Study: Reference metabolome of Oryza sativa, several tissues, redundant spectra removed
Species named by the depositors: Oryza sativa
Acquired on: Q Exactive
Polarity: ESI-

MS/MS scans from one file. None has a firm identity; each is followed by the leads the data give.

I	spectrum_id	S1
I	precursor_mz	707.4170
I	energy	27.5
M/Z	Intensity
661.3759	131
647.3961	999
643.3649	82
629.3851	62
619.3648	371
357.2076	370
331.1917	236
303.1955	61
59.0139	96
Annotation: Ion formula probably C42H59O9-. Likely class: Prenol lipids. Estimated probability 0.76.
Peaks: 661.3759: C40H53O8- (C2H6O lost); 647.3961: C40H55O7- (C2H4O2 lost); 643.3649: C40H51O7- (C2H8O2 lost); 629.3851: C40H53O6- (C2H6O3 lost); 619.3648: C38H51O7- (C4H8O2 lost); 357.2076: C22H29O4-; 331.1917: C20H27O4-; 303.1955: C19H27O3-; 59.0139: C2H3O2-

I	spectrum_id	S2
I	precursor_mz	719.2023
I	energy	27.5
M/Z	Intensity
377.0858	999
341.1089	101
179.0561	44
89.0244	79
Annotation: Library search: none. Formula candidates: C23H44O23P- (100% of fragment height). Fragments with one fitting formula: 89.0244 C3H5O3-.

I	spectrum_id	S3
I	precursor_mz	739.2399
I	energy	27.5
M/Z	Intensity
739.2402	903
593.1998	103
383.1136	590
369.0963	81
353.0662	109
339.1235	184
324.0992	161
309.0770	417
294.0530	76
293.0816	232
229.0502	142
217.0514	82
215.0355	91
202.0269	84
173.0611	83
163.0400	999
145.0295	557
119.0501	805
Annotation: C41H39O13-; most likely C41H40O13 as [M-H]-. No structure assigned. Estimated probability 0.82.
Peaks: 739.2402: C41H39O13- (precursor); 593.1998: C39H29O6-; 383.1136: C21H19O7-; 353.0662: C19H13O7-; 339.1235: C20H19O5-; 324.0992: C19H16O5-•; 309.0770: C18H13O5-; 293.0816: C18H13O4-; 229.0502: C13H9O4-; 217.0514: C12H9O4-; 215.0355: C12H7O4-; 173.0611: C11H9O2-; 163.0400: C9H7O3-; 145.0295: C9H5O2-; 119.0501: C8H7O-

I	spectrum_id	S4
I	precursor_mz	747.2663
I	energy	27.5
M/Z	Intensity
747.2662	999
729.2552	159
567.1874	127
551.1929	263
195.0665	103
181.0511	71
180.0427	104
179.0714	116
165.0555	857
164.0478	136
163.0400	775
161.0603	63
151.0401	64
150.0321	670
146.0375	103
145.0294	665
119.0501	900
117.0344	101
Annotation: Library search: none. Formula candidates: C40H43O14- (100% of fragment height); C28H47N2O21- (100% of fragment height). The first would be C40H44O14 as [M-H]-. Under C40H43O14-: peaks explained: 729.2552 C40H41O13-, 567.1874 C30H31O11-, 551.1929 C30H31O10-, 195.0665 C10H11O4-, 181.0511 C9H9O4-, 179.0714 C10H11O3-, 165.0555 C9H9O3-, 163.0400 C9H7O3-, 161.0603 C10H9O2-, 151.0401 C8H7O3-, 145.0294 C9H5O2-, 119.0501 C8H7O-, 117.0344 C8H5O-. Mass differences fit H2O to 729.2552.

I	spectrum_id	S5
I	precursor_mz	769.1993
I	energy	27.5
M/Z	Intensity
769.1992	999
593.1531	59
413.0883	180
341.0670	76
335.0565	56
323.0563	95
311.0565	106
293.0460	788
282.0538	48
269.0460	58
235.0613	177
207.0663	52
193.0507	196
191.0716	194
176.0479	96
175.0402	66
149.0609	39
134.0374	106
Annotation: Likely 2''-O-(6-feruloylglucosyl)isovitexin, COc1cc(C=CC(=O)OCC2OC(OC3C(c4c(O)cc5oc(-c6ccc(O)cc6)cc(=O)c5c4O)OC(CO)C(O)C3O)C(O)C(O)C2O)ccc1O or a close isomer (C37H38O18, [M-H]-). Estimated probability 0.89.
Peaks: 769.1992: C37H37O18- (precursor); 593.1531: C27H29O15-; 413.0883: C21H17O9-; 341.0670: C18H13O7-; 335.0565: C19H11O6-; 323.0563: C18H11O6-; 311.0565: C17H11O6-; 293.0460: C17H9O5-; 269.0460: C15H9O5-; 235.0613: C12H11O5-; 207.0663: C11H11O4-; 193.0507: C10H9O4-; 191.0716: C11H11O3-; 176.0479: C10H8O3-•; 175.0402: C10H7O3-; 149.0609: C9H9O2-; 134.0374: C8H6O2-•
Candidates for C37H38O18 [M-H]-, with the chance of each: 2''-O-(6-feruloylglucosyl)isovitexin, COc1cc(C=CC(=O)OCC2OC(OC3C(c4c(O)cc5oc(-c6ccc(O)cc6)cc(=O)c5c4O)OC(CO)C(O)C3O)C(O)C(O)C2O)ccc1O, p=30%; none of these, p=70%

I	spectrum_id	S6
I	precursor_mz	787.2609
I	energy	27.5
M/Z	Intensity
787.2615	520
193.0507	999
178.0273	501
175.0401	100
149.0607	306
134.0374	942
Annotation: Ion formula probably C42H43O15-. Estimated probability 0.75.
Peaks: 787.2615: C42H43O15- (precursor); 193.0507: C10H9O4-; 178.0273: C9H6O4-•; 175.0401: C10H7O3-; 149.0607: C9H9O2-; 134.0374: C8H6O2-•

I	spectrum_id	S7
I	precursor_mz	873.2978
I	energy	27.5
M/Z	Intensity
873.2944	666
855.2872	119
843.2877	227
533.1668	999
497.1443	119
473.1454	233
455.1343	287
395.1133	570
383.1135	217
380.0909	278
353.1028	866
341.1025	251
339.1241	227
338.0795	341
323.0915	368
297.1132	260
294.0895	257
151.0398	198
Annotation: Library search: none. No confident formula. Mass differences fit H2O to 855.2872, CH2O to 843.2877.

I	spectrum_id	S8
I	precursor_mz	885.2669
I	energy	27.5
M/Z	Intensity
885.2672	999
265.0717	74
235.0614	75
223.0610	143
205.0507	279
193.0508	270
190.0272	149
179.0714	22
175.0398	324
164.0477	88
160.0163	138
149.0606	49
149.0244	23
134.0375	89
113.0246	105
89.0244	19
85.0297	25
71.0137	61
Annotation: [M-H]- of C39H50O23; a weak lead is COc1cc(C=CC(=O)OCC2OC(OC3(CO)OC(CO)C(O)C3OC(=O)C=Cc3cc(OC)c(O)c(OC)c3)C(O)C(OC3OC(CO)C(O)C(O)C3O)C2O)ccc1O or something close to it. Estimated probability 0.52.
Peaks: 885.2672: C39H49O23- (precursor); 265.0717: C13H13O6-; 235.0614: C12H11O5-; 223.0610: C11H11O5-; 205.0507: C11H9O4-; 193.0508: C10H9O4-; 190.0272: C10H6O4-•; 179.0714: C10H11O3-; 175.0398: C10H7O3-; 164.0477: C9H8O3-•; 149.0606: C9H9O2-; 149.0244: C8H5O3-; 134.0375: C8H6O2-•; 113.0246: C5H5O3-; 89.0244: C3H5O3-; 85.0297: C4H5O2-; 71.0137: C3H3O2-
